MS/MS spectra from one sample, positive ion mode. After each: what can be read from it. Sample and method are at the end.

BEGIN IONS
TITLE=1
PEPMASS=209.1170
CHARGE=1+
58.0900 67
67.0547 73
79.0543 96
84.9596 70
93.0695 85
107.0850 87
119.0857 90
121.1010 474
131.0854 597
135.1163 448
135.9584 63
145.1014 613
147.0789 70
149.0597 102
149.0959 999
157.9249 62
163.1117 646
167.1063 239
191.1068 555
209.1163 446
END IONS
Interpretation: [M+H-H2O]+ of C12H18O4; a weak lead is 12-hydroxyjasmonic acid, O=C(O)CC1CCC(=O)C1CC=CCCO or something close to it. Estimated probability 0.62. Retention 2.7 min.
Structure candidates for C12H18O4 [M+H-H2O]+, most likely first: 12-hydroxyjasmonic acid, O=C(O)CC1CCC(=O)C1CC=CCCO: 0.22; 4'-hydroxyjasmonic acid, CC(O)C=CCC1C(=O)CCC1CC(=O)O: 0.06; none of these: 0.72
Peak assignments: 67.0547 C5H7+; 79.0543 C6H7+; 93.0695 C7H9+; 107.0850 C8H11+; 119.0857 C9H11+ (loss of C3H6O3); 121.1010 C9H13+ (loss of C3H4O3); 131.0854 C10H11+ (loss of C2H6O3); 135.1163 C10H15+ (loss of C2H2O3); 145.1014 C11H13+ (loss of CH2O2 + H2O); 149.0597 C9H9O2+ (loss of C3H8O); 149.0959 C10H13O+ (loss of C2H4O2); 163.1117 C11H15O+ (loss of CH2O2); 167.1063 C10H15O2+ (loss of C2H2O); 191.1068 C12H15O2+ (loss of H2O); 209.1163 precursor

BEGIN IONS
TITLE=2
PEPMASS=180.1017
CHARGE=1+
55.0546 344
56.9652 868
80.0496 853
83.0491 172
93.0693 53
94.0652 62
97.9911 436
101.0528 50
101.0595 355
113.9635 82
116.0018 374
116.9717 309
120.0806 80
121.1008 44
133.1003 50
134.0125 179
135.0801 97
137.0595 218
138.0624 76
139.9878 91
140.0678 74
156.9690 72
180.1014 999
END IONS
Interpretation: Tentative composition C10H14NO2+. Retention 2.6 min.

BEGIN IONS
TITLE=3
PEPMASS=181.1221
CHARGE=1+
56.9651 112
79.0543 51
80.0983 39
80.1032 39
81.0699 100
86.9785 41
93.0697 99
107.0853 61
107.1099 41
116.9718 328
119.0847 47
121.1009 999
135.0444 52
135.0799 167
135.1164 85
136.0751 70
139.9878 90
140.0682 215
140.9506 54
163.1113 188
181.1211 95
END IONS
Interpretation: Ion C11H17O2+, likely [M+H]+ of C11H16O2; structure open. Estimated probability 0.81. Retention 2.7 min.
Structure candidates for C11H16O2 [M+H]+, most likely first: Dihydroactinidiolide, CC1(C)CCCC2(C)OC(=O)C=C12: 0.29; 5,6,7a-trimethyl-3,3a,4,7-tetrahydro-1-benzofuran-2-one, CC1=C(C)CC2(C)OC(=O)CC2C1: 0.08; O=C1CC2CCCC3CCCC32O1: 0.05; 6,6,8-trimethyl-2-oxabicyclo[3.3.1]non-7-en-3-one, CC1=CC(C)(C)C2CC(=O)OC1C2: 0.04; 7-oxatricyclo[4.3.3.01,6]dodecan-8-one, O=C1CC23CCCCC2(CCC3)O1: 0.03; none of these: 0.51
Peak assignments: 79.0543 C6H7+; 81.0699 C6H9+; 93.0697 C7H9+ (loss of C4H8O2); 107.0853 C8H11+ (loss of C3H6O2); 119.0847 C9H11+ (loss of C2H6O2); 121.1009 C9H13+ (loss of C2H4O2); 135.0799 C9H11O+ (loss of C2H6O); 135.1164 C10H15+ (loss of CH2O2); 163.1113 C11H15O+ (loss of H2O); 181.1211 precursor

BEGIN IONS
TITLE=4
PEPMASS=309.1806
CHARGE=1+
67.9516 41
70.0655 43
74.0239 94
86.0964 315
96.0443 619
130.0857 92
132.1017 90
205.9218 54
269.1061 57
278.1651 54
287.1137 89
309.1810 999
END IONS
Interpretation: Tentative composition C16H25N2O4+. A better scan would help confirm this. Estimated probability 0.67. Retention 2.7 min.
Peak assignments: 70.0655 C4H8N+; 74.0239 C2H4NO2+; 86.0964 C5H12N+; 96.0443 C5H6NO+; 130.0857 C6H12NO2+; 132.1017 C6H14NO2+; 309.1810 precursor

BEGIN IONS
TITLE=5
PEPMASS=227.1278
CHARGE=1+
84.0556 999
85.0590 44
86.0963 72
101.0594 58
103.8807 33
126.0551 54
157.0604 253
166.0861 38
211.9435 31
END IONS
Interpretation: By mass alone: 157.0604 C6H9N2O3+, 101.0594 C5H9O2+, 86.0963 C5H12N+, 84.0556 C3H6N3+. No confident formula. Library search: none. Retention 2.8 min.

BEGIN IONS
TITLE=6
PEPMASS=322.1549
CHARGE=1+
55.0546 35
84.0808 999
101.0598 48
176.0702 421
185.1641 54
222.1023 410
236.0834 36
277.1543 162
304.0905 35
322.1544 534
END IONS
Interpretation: Formula candidates: C19H20N3O2+ 0.66. The first would be C19H19N3O2 as [M+H]+. Assuming C19H20N3O2+: fragment formulas: 222.1023 C14H12N3+, 176.0702 C10H10NO2+, 101.0598 C5H9O2+, 84.0808 C5H10N+. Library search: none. Retention 2.6 min.

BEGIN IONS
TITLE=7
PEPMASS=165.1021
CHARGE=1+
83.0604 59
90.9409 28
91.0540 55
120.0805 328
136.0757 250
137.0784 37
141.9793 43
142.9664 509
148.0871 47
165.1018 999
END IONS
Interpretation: Tentative composition C9H13N2O+. Estimated probability 0.87. Retention 2.8 min.
Structure candidates for C9H12N2O [M+H]+, most likely first: NC(=O)C(N)Cc1ccccc1: 0.38; Kynuramine, NCCC(=O)c1ccccc1N: 0.05; none of these: 0.57
Peak assignments: 83.0604 C4H7N2+ (loss of C5H6O); 91.0540 C7H7+ (loss of C2H6N2O); 120.0805 C8H10N+ (loss of CH3NO); 136.0757 C8H10NO+ (loss of CH3N); 165.1018 precursor

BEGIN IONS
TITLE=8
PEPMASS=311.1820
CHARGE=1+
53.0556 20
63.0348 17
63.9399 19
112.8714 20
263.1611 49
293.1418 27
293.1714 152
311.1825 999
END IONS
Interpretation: The ion is C15H28NaO5+. A better scan would help confirm this. Estimated probability 0.95. Retention 2.6 min.
Peak assignments: 263.1611 C14H24NaO3+ (loss of CH4O2); 293.1714 C15H26NaO4+ (loss of H2O); 311.1825 precursor

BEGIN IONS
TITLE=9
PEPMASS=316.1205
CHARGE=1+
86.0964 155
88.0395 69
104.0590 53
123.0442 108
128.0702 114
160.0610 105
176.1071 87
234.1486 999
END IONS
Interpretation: Formula candidates: C14H22NO5S+ 0.57. The first would be C14H21NO5S as [M+H]+. Assuming C14H22NO5S+: assigned ions: 234.1486 C14H20NO2+, 176.1071 C11H14NO+, 160.0610 C6H10NO4+, 128.0702 C6H10NO2+, 123.0442 C7H7O2+, 88.0395 C3H6NO2+, 86.0964 C5H12N+. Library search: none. Retention 2.6 min.

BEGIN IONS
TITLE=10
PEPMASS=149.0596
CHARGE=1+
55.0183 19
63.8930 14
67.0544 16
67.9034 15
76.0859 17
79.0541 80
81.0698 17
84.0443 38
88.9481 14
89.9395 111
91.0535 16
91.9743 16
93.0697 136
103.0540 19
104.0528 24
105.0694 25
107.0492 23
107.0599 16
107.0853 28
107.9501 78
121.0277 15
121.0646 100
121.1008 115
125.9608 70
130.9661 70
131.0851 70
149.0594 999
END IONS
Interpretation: The ion is C9H9O2+. Retention 2.6 min.

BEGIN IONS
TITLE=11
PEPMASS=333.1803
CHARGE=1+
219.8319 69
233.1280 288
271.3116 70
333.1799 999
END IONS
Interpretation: Ion C18H25N2O4+, likely [M+H]+ of C18H24N2O4; structure open. Estimated probability 0.78. Retention 2.5 min.
Peak assignments: 233.1280 C13H17N2O2+; 333.1799 precursor

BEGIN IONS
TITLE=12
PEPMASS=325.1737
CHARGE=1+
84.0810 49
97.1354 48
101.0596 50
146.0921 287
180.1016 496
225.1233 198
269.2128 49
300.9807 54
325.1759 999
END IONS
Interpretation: Tentative composition C16H25N2O5+. A better scan would help confirm this. Estimated probability 0.50. Retention 2.5 min.
Peak assignments: 84.0810 C5H10N+; 101.0596 C5H9O2+; 180.1016 C10H14NO2+; 225.1233 C11H17N2O3+; 325.1759 precursor

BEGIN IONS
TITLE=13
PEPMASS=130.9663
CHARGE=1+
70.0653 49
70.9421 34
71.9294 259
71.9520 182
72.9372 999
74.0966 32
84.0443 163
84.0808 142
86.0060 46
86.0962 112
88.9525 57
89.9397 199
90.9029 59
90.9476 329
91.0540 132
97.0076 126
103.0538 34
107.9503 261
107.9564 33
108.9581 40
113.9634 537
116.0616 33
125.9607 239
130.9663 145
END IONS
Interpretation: Likely inorganic or metal-containing ion. Estimated probability 0.80. Retention 2.8 min.

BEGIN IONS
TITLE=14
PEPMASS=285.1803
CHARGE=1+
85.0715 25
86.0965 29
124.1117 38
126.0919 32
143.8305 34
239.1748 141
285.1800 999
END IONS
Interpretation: Ion C14H25N2O4+, likely [M+H]+ of C14H24N2O4; structure open. Class: Carboxylic acids and derivatives. Estimated probability 0.85. Retention 2.8 min.
Peak assignments: 86.0965 C5H12N+; 124.1117 C8H14N+; 126.0919 C7H12NO+; 239.1748 C13H23N2O2+ (loss of CH2O2); 285.1800 precursor

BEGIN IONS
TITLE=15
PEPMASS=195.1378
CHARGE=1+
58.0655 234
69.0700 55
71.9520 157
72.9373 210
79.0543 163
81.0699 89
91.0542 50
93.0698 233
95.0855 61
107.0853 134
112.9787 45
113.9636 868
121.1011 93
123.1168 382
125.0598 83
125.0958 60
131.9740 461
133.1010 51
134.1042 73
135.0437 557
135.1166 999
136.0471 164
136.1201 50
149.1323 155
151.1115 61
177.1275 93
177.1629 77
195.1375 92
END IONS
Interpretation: Ion C12H19O2+, likely [M+H]+ of C12H18O2; structure open. Retention 2.7 min.

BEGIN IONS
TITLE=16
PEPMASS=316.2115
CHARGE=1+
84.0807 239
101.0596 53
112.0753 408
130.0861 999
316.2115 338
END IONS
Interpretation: Ion C16H30NO5+, likely [M+H]+ of C16H29NO5; structure open. Estimated probability 0.73. Retention 2.8 min.
Peak assignments: 84.0807 C5H10N+; 101.0596 C5H9O2+; 112.0753 C6H10NO+; 130.0861 C6H12NO2+; 316.2115 precursor

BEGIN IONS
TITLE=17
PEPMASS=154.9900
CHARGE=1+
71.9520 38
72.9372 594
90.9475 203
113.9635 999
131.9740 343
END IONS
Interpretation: Likely inorganic or metal-containing ion. Estimated probability 0.80. Retention 2.8 min.

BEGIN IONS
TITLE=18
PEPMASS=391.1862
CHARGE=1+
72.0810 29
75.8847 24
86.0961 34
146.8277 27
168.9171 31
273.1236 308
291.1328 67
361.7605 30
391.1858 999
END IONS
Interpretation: Tentative composition C20H27N2O6+. A better scan would help confirm this. Estimated probability 0.71. Retention 2.6 min.
Peak assignments: 72.0810 C4H10N+; 86.0961 C5H12N+; 273.1236 C15H17N2O3+; 291.1328 C15H19N2O4+; 391.1858 precursor

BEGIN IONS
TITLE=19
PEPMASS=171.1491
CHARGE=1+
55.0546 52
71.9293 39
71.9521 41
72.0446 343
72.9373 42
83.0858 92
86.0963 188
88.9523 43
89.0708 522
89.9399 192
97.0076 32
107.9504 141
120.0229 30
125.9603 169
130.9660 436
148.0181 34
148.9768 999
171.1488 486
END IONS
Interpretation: Tentative composition C9H19N2O+. Some main peaks are unassigned, so the spectrum may be mixed. Retention 2.8 min.

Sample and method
Sample origin: Rattus norvegicus
MS platform: Q Exactive
Study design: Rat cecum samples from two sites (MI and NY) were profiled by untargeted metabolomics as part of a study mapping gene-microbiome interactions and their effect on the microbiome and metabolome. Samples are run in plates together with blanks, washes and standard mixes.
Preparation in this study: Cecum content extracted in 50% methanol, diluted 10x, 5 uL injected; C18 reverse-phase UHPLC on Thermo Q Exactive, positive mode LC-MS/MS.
Setting: site MI
Method: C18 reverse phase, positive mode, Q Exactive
Material: cecum
Extract: 50% MeOH
Data set: CMI - SEED - Cecum Metabolomics
Tags: rat, cecum, SEED, CMI
Repository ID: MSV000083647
